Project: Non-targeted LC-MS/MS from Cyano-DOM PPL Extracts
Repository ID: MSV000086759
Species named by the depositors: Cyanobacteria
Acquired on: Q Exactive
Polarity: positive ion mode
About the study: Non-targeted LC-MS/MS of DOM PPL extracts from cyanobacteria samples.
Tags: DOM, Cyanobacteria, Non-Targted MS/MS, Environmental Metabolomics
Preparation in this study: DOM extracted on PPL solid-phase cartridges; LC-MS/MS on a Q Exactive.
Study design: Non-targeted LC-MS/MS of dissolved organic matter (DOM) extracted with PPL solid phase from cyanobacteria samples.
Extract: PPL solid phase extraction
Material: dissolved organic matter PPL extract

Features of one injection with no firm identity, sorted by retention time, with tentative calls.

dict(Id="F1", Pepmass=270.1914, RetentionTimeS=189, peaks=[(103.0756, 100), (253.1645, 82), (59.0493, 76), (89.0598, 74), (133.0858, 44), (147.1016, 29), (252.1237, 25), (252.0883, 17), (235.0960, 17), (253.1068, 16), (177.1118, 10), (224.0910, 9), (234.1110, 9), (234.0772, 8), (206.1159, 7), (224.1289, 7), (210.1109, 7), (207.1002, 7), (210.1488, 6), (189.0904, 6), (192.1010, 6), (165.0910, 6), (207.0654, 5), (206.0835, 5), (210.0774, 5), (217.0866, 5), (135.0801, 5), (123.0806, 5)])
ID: Tentatively 2,5,8,11,14-Pentaoxahexadecan-16-ol, COCCOCCOCCOCCOCCO (C11H24O6, [M+NH4]+).
Candidates for C11H24O6 [M+NH4]+, with the chance of each: 2,5,8,11,14-Pentaoxahexadecan-16-ol, COCCOCCOCCOCCOCCO: 0.63; not listed: 0.37
Assigned peaks: 59.0493 C3H7O+; 89.0598 C4H9O2+; 103.0756 C5H11O2+; 123.0806 C8H11O+; 133.0858 C6H13O3+; 135.0801 C9H11O+; 147.1016 C7H15O3+; 177.1118 C8H17O4+; 253.1645 C11H25O6+

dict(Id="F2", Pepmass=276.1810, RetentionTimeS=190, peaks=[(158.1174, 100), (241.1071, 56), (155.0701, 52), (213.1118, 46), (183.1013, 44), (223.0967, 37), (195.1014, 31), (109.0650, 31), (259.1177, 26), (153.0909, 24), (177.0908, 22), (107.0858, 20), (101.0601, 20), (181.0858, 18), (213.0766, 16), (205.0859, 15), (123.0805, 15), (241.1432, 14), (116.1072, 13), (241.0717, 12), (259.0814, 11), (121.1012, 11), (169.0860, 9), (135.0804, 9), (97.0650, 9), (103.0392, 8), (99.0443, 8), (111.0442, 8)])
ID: Neutral losses: H2O + NH3 to 241.1432. Fragments with one fitting formula: 116.1072 C6H14NO+, 103.0392 C4H7O3+, 101.0601 C5H9O2+, 99.0443 C5H7O2+, 97.0650 C6H9O+.

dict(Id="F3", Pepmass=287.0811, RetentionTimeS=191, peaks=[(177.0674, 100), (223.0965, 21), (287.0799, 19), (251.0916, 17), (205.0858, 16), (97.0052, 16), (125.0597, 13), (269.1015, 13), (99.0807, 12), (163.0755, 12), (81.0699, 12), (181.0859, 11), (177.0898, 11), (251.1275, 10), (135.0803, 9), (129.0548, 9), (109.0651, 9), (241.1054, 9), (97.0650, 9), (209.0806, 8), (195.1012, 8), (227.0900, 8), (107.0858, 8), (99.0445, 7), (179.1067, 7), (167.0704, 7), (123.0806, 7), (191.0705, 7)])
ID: Tentatively CCC1(COP(C)(=O)OC)COP(C)(=O)OC1 (C9H20O6P2, [M+H]+).
Candidates for C9H20O6P2 [M+H]+, with the chance of each: CCC1(COP(C)(=O)OC)COP(C)(=O)OC1: 0.69; not listed: 0.31
Assigned peaks: 81.0699 C6H9+; 97.0052 CH6O3P+; 97.0650 C6H9O+; 99.0445 C5H7O2+; 99.0807 C6H11O+; 107.0858 C8H11+; 109.0651 C7H9O+; 123.0806 C8H11O+; 125.0597 C7H9O2+; 129.0548 C6H9O3+; 135.0803 C9H11O+; 167.0704 C9H11O3+; 177.0674 C7H14O3P+; 287.0799 C9H21O6P2+ precursor
